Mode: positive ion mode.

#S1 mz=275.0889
81.0701	47 <C6H9+>;
85.0649	28 <C5H9O+>;
95.0856	98 <C7H11+>;
97.0649	63 <C6H9O+>;
99.0441	117 <C5H7O2+>;
99.0805	43 <C6H11O+>;
109.0648	25 <C7H9O+>;
109.1011	29 <C8H13+>;
119.0854	27 <C9H11+>;
123.0805	71 <C8H11O+>;
125.0960	38 <C8H13O+>;
133.1013	27 <C10H13+>;
141.0911	68 <C8H13O2+>;
143.0706	34 <C7H11O3+>;
147.0805	43 <C10H11O+>;
147.1169	28 <C11H15+>;
229.1590	28;
275.0889	999 <precursor>
C13H16NaO5+; most likely C13H16O5 as [M+Na]+. No structure assigned. (p = 0.79). Retention time: 3.1 min.

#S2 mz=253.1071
57.0340	69 <C3H5O+>;
69.0702	81 <C5H9+>;
75.0443	28;
81.0701	22;
87.0442	116 <C4H7O2+>;
87.0806	33;
95.0856	25;
97.0649	251 <C6H9O+>;
105.0336	234 <C7H5O+>;
115.0754	999 <C6H11O2+>;
149.0599	268 <C9H9O2+>;
150.0632	32;
163.0755	291 <C10H11O2+>;
193.1223	25;
209.0599	23
C13H17O5+; most likely C13H16O5 as [M+H]+. No structure assigned. (p = 0.85). Retention time: 3.1 min.

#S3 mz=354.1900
81.0700	337 <C6H9+>;
93.0700	403 <C7H9+>;
95.0492	688 <C6H7O+>;
95.0856	367 <C7H11+>;
99.0441	611 <C5H7O2+>;
105.0699	393 <C8H9+>;
107.0855	369 <C8H11+>;
109.0648	335 <C7H9O+>;
117.0699	525 <C9H9+>;
131.0857	569 <C10H11+>;
133.1013	829 <C10H13+>;
135.0805	375 <C9H11O+>;
145.0649	456 <C10H9O+>;
149.0599	345 <C9H9O2+>;
157.1013	346 <C12H13+>;
163.0755	999 <C10H11O2+>;
175.1119	997 <C12H15O+>;
235.1330	811 <C14H19O3+>
Composition C18H28NO6+; not identified further. A better scan would help confirm this. (p = 0.91). Retention time: 3.1 min.

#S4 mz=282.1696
69.0339	235 <C4H5O+>;
71.0859	142 <C5H11+>;
81.0701	186 <C6H9+>;
93.0700	189 <C7H9+>;
95.0856	426 <C7H11+>;
99.0442	187 <C5H7O2+>;
99.0805	178 <C6H11O+>;
107.0492	999 <C7H7O+>;
107.0855	161 <C8H11+>;
109.1013	151 <C8H13+>;
115.0754	147 <C6H11O2+>;
119.0856	161 <C9H11+>;
121.1013	137 <C9H13+>;
123.0804	136 <C8H11O+>;
137.0962	188 <C9H13O+>;
205.1225	185 <C13H17O2+>;
211.1329	137 <C12H19O3+>;
265.1797	154
C15H24NO4+; most likely C15H20O4 as [M+NH4]+. No structure assigned. (p = 0.75). Retention time: 3.1 min.

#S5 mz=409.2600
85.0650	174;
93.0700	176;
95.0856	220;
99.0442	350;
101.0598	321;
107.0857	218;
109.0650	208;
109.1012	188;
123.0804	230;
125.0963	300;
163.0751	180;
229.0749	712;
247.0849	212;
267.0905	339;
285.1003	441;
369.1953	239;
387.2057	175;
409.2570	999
Low-mass fragments fit 125.0963 C8H13O+, 109.1012 C8H13+, 109.0650 C7H9O+, 107.0857 C8H11+, 101.0598 C5H9O2+, 99.0442 C5H7O2+, 95.0856 C7H11+, 93.0700 C7H9+, 85.0650 C5H9O+. Retention time: 3.1 min.

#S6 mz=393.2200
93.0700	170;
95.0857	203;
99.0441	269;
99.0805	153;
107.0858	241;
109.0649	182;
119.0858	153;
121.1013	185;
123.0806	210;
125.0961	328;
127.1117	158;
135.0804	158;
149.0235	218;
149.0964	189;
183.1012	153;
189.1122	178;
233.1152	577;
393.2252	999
Low-mass fragments fit 149.0964 C10H13O+, 125.0961 C8H13O+, 123.0806 C8H11O+, 121.1013 C9H13+, 119.0858 C9H11+, 109.0649 C7H9O+, 107.0858 C8H11+, 99.0805 C6H11O+, 99.0441 C5H7O2+, 95.0857 C7H11+, 93.0700 C7H9+. Retention time: 3.1 min.

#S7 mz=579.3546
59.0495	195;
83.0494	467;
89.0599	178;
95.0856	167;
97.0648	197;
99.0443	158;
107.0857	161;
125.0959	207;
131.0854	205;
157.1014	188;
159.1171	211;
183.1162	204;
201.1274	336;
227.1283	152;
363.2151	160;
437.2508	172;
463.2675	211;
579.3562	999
Low-mass fragments fit 159.1171 C12H15+, 157.1014 C12H13+, 131.0854 C10H11+, 107.0857 C8H11+, 99.0443 C5H7O2+, 97.0648 C6H9O+, 95.0856 C7H11+, 89.0599 C4H9O2+, 83.0494 C5H7O+, 59.0495 C3H7O+. Tentative formulas, best first: C32H51O9+ (95% of fragment height). Retention time: 3.2 min.

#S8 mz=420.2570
67.0546	287 <C5H7+>;
81.0702	340 <C6H9+>;
93.0700	295 <C7H9+>;
95.0856	698 <C7H11+>;
97.1012	583 <C7H13+>;
107.0856	303 <C8H11+>;
109.1013	324 <C8H13+>;
121.1012	324 <C9H13+>;
125.0962	901 <C8H13O+>;
139.1117	354 <C9H15O+>;
189.1123	583 <C9H17O4+>;
203.1279	359 <C10H19O4+>;
213.1121	411 <C11H17O4+>;
215.1278	399 <C11H19O4+>;
227.1281	999 <C12H19O4+>;
245.1382	450 <C12H21O5+>;
385.2227	816 <C20H33O7+>;
401.2554	363
Ion formula probably C20H38NO8+. A better scan would help confirm this. (p = 0.64). Retention time: 3.2 min.

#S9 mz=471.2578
93.0700	275 <C7H9+>;
97.1013	488 <C7H13+>;
99.0441	612 <C5H7O2+>;
107.0856	429 <C8H11+>;
109.0649	291 <C7H9O+>;
109.1013	326 <C8H13+>;
111.0442	312 <C6H7O2+>;
123.0804	276 <C8H11O+>;
125.0962	903 <C8H13O+>;
127.0754	278 <C7H11O2+>;
163.1119	572 <C11H15O+>;
181.1225	499 <C11H17O2+>;
183.1016	324 <C10H15O3+>;
189.1122	295 <C9H17O4+>;
191.1068	444 <C12H15O2+>;
209.1171	291 <C12H17O3+>;
227.1280	999 <C12H19O4+>;
471.2581	335 <precursor>
C24H39O9+; most likely C24H38O9 as [M+H]+. No structure assigned. (p = 0.79). Retention time: 3.2 min.

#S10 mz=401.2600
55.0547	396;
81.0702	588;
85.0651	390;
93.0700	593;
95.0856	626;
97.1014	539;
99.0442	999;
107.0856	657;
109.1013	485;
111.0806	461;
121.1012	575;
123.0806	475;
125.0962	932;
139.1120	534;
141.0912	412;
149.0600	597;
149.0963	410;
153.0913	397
Low-mass fragments fit 149.0963 C10H13O+, 141.0912 C8H13O2+, 139.1120 C9H15O+, 125.0962 C8H13O+, 123.0806 C8H11O+, 121.1012 C9H13+, 111.0806 C7H11O+, 109.1013 C8H13+, 107.0856 C8H11+, 99.0442 C5H7O2+, 97.1014 C7H13+, 95.0856 C7H11+, 93.0700 C7H9+, 85.0651 C5H9O+, 81.0702 C6H9+, 55.0547 C4H7+. Retention time: 3.2 min.

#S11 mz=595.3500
59.0497	394 <C3H7O+>;
81.0702	448 <C6H9+>;
83.0494	285 <C5H7O+>;
95.0856	293 <C7H11+>;
97.0649	267 <C6H9O+>;
99.0442	300 <C5H7O2+>;
107.0858	353 <C8H11+>;
109.0648	332 <C7H9O+>;
109.1012	284 <C8H13+>;
121.1016	261 <C9H13+>;
123.0806	277 <C8H11O+>;
125.0964	566 <C8H13O+>;
127.0755	275 <C7H11O2+>;
191.1050	282;
217.1227	267 <C14H17O2+>;
227.1284	457 <C12H19O4+>;
379.2098	650 <C21H31O6+>;
595.3484	999 <precursor>
Ion formula probably C32H51O10+. This ion alone may not settle the call. (p = 0.52). Retention time: 3.2 min.

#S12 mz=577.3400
59.0497	466 <C3H7O+>;
81.0701	330 <C6H9+>;
83.0493	886 <C5H7O+>;
99.0440	285 <C5H7O2+>;
107.0858	339 <C8H11+>;
109.0646	274 <C7H9O+>;
117.0700	278 <C9H9+>;
123.0804	252 <C8H11O+>;
125.0964	502 <C8H13O+>;
131.0857	261 <C10H11+>;
137.0961	261 <C9H13O+>;
143.0705	265 <C7H11O3+>;
157.1013	297 <C12H13+>;
159.1168	470 <C12H15+>;
183.1172	414 <C14H15+>;
201.1275	999 <C14H17O+>;
261.1492	257 <C16H21O3+>;
577.3367	976 <precursor>
Ion formula probably C32H49O9+. A better scan would help confirm this. (p = 0.85). Retention time: 3.2 min.

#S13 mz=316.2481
55.0548	177 <C4H7+>;
59.0497	271 <C3H7O+>;
69.0703	161 <C5H9+>;
81.0701	146 <C6H9+>;
83.0857	762 <C6H11+>;
93.0700	238 <C7H9+>;
95.0855	181 <C7H11+>;
97.1013	275 <C7H13+>;
105.0336	241 <C7H5O+>;
111.0805	570 <C7H11O+>;
125.0962	379 <C8H13O+>;
129.0910	673 <C7H13O2+>;
149.0599	999 <C9H9O2+>;
157.0862	250 <C8H13O3+>;
175.0967	822 <C8H15O4+>;
189.1123	233 <C9H17O4+>;
209.0599	281;
253.0861	246
Composition C17H34NO4+; not identified further. A better scan would help confirm this. (p = 0.98). Retention time: 3.2 min.

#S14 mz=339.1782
81.0701	153 <C6H9+>;
93.0700	123 <C7H9+>;
95.0857	151 <C7H11+>;
99.0441	158 <C5H7O2+>;
101.0598	475 <C5H9O2+>;
107.0856	141 <C8H11+>;
109.0649	159 <C7H9O+>;
109.1012	126 <C8H13+>;
123.0805	141 <C8H11O+>;
125.0959	132 <C8H13O+>;
133.1012	110 <C10H13+>;
135.0807	137 <C9H11O+>;
151.0755	139 <C9H11O2+>;
153.0913	116 <C9H13O2+>;
165.0915	111 <C10H13O2+>;
303.1953	139;
321.2060	116;
339.1785	999 <precursor>
C16H28NaO6+; most likely C16H28O6 as [M+Na]+. No structure assigned. This ion alone may not settle the call. (p = 0.90). Retention time: 3.2 min.

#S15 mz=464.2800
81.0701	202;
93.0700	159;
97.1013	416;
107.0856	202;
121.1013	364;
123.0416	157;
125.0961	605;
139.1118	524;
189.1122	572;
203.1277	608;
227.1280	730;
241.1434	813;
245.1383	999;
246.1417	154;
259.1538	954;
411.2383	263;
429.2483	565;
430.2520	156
Low-mass fragments fit 125.0961 C8H13O+, 121.1013 C9H13+, 107.0856 C8H11+, 97.1013 C7H13+, 93.0700 C7H9+, 81.0701 C6H9+. Retention time: 3.2 min.

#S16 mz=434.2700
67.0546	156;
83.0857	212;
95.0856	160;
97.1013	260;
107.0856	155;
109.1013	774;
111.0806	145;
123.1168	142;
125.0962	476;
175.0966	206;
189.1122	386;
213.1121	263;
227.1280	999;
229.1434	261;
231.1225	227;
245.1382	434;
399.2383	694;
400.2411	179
Low-mass fragments fit 125.0962 C8H13O+, 123.1168 C9H15+, 111.0806 C7H11O+, 109.1013 C8H13+, 107.0856 C8H11+, 97.1013 C7H13+, 95.0856 C7H11+, 83.0857 C6H11+, 67.0546 C5H7+. Retention time: 3.2 min.

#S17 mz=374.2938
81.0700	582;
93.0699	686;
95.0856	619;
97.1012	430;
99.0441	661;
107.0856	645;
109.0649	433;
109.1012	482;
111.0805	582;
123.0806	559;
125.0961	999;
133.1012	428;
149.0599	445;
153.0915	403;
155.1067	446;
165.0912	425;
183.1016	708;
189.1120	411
Low-mass fragments fit 133.1012 C10H13+, 123.0806 C8H11O+, 111.0805 C7H11O+, 109.1012 C8H13+, 109.0649 C7H9O+, 107.0856 C8H11+, 99.0441 C5H7O2+, 97.1012 C7H13+, 95.0856 C7H11+, 93.0699 C7H9+, 81.0700 C6H9+. Retention time: 3.2 min.

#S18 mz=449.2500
81.0701	232 <C6H9+>;
93.0700	198 <C7H9+>;
97.1013	176 <C7H13+>;
99.0441	158 <C5H7O2+>;
107.0857	197 <C8H11+>;
109.1014	168 <C8H13+>;
123.0806	197 <C8H11O+>;
125.0962	363 <C8H13O+>;
131.0855	350 <C10H11+>;
133.0649	169 <C9H9O+>;
149.0962	419 <C10H13O+>;
189.1121	164 <C9H17O4+>;
191.1055	162;
193.1206	208 <C10H18NaO2+>;
209.1175	385 <C12H17O3+>;
227.1277	240 <C12H19O4+>;
245.1379	155 <C12H21O5+>;
449.2502	999 <precursor>
Ion formula probably C23H38NaO7+. A better scan would help confirm this. (p = 0.73). Retention time: 3.2 min.

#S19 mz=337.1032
81.0700	54 <C6H9+>;
93.0699	55 <C7H9+>;
95.0493	42 <C6H7O+>;
95.0856	72 <C7H11+>;
99.0441	57 <C5H7O2+>;
101.0598	152 <C5H9O2+>;
107.0857	50 <C8H11+>;
109.0647	58 <C7H9O+>;
109.1013	44 <C8H13+>;
111.0804	42 <C7H11O+>;
121.1012	40 <C9H13+>;
123.0804	55 <C8H11O+>;
125.0963	60 <C8H13O+>;
149.0964	41 <C10H13O+>;
301.1789	39;
307.0938	88 <C14H20KO5+>;
319.1889	41;
337.1045	999 <precursor>
Ion formula probably C15H22KO6+. A better scan would help confirm this. (p = 0.78). Retention time: 3.2 min.

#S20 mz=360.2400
81.0701	599 <C6H9+>;
93.0699	449 <C7H9+>;
95.0856	764 <C7H11+>;
99.0441	340 <C5H7O2+>;
107.0855	318 <C8H11+>;
109.1013	538 <C8H13+>;
119.0857	353 <C9H11+>;
121.1013	332 <C9H13+>;
123.0807	398 <C8H11O+>;
125.0962	515 <C8H13O+>;
133.1013	338 <C10H13+>;
137.0962	528 <C9H13O+>;
155.1068	461 <C9H15O2+>;
163.0755	474 <C10H11O2+>;
165.0912	624 <C10H13O2+>;
183.1019	999 <C10H15O3+>;
307.1899	406 <C18H27O4+>;
325.2011	357 <C18H29O5+>
C18H34NO6+; most likely C18H30O6 as [M+NH4]+. No structure assigned. A better scan would help confirm this. (p = 0.76). Retention time: 3.2 min.

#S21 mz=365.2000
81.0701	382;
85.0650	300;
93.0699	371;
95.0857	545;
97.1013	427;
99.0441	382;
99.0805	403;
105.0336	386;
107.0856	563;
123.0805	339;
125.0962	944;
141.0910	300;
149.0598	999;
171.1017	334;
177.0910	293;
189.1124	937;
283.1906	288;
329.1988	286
Low-mass fragments fit 171.1017 C9H15O3+, 125.0962 C8H13O+, 123.0805 C8H11O+, 107.0856 C8H11+, 99.0805 C6H11O+, 99.0441 C5H7O2+, 97.1013 C7H13+, 95.0857 C7H11+, 93.0699 C7H9+, 85.0650 C5H9O+, 81.0701 C6H9+. Tentative formulas, best first: C17H33O6S+ (96% of fragment height). Retention time: 3.2 min.

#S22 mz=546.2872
59.0497	999 <C3H7O+>;
71.0496	395 <C4H7O+>;
81.0701	344 <C6H9+>;
83.0493	562 <C5H7O+>;
85.0650	287 <C5H9O+>;
93.0699	350 <C7H9+>;
95.0493	354 <C6H7O+>;
95.0858	309 <C7H11+>;
99.0442	680 <C5H7O2+>;
107.0856	479 <C8H11+>;
109.0649	355 <C7H9O+>;
109.1013	261 <C8H13+>;
125.0964	656 <C8H13O+>;
127.0754	297 <C7H11O2+>;
143.1068	345 <C8H15O2+>;
153.0910	343 <C9H13O2+>;
201.1275	281 <C14H17O+>;
227.1282	406 <C12H19O4+>
Ion formula probably C24H45NNaO11+. This ion alone may not settle the call. (p = 0.69). Retention time: 3.2 min.

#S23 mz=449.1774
93.0701	25 <C7H9+>;
95.0855	24 <C7H11+>;
97.1012	24 <C7H13+>;
107.0854	31 <C8H11+>;
109.1014	28 <C8H13+>;
125.0961	51 <C8H13O+>;
131.0855	62 <C10H11+>;
133.0648	97 <C9H9O+>;
133.1012	27 <C10H13+>;
134.0682	54;
149.0963	77 <C10H13O+>;
189.1120	25 <C9H17O4+>;
209.1173	35 <C12H17O3+>;
227.1274	32 <C12H19O4+>;
233.0790	27 <C11H14NaO4+>;
333.0945	162 <C15H18NaO7+>;
334.0976	27;
449.1782	999 <precursor>
C21H30NaO9+; most likely C21H30O9 as [M+Na]+. No structure assigned. This ion alone may not settle the call. (p = 0.73). Retention time: 3.2 min.

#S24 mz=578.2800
81.0701	136 <C6H9+>;
83.0493	90 <C5H7O+>;
91.0542	97 <C7H7+>;
95.0492	771 <C6H7O+>;
117.0699	217 <C9H9+>;
121.0648	102 <C8H9O+>;
131.0856	181 <C10H11+>;
143.0856	968 <C11H11+>;
144.0889	113;
147.0805	121 <C10H11O+>;
155.0855	107 <C12H11+>;
157.1013	121 <C12H13+>;
159.1170	333 <C12H15+>;
183.1168	248 <C14H15+>;
201.1274	999 <C14H17O+>;
202.1307	151;
261.1483	202 <C16H21O3+>;
321.1696	88 <C18H25O5+>
C26H44NO13+; most likely C26H40O13 as [M+NH4]+. No structure assigned. (p = 0.88). Retention time: 3.2 min.

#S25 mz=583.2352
81.0702	156 <C6H9+>;
83.0493	150 <C5H7O+>;
95.0493	477 <C6H7O+>;
117.0700	252 <C9H9+>;
121.0649	132 <C8H9O+>;
131.0856	193 <C10H11+>;
143.0857	999 <C11H11+>;
157.1014	136 <C12H13+>;
159.1170	256 <C12H15+>;
183.1166	159 <C14H15+>;
201.1274	503 <C14H17O+>;
283.1300	158 <C16H20NaO3+>;
343.1525	193 <C18H24NaO5+>;
403.1728	253 <C20H28NaO7+>;
463.1938	398 <C22H32NaO9+>;
523.2153	469 <C24H36NaO11+>;
524.2178	132;
583.2360	681 <precursor>
Ion formula probably C26H40NaO13+. (p = 0.74). Retention time: 3.2 min.

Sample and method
Sample origin: Homo sapiens
Instrument: Q Exactive
Time: day 6
Material: oral cavity swab
Extract: ethanol-water (9:1)
Method: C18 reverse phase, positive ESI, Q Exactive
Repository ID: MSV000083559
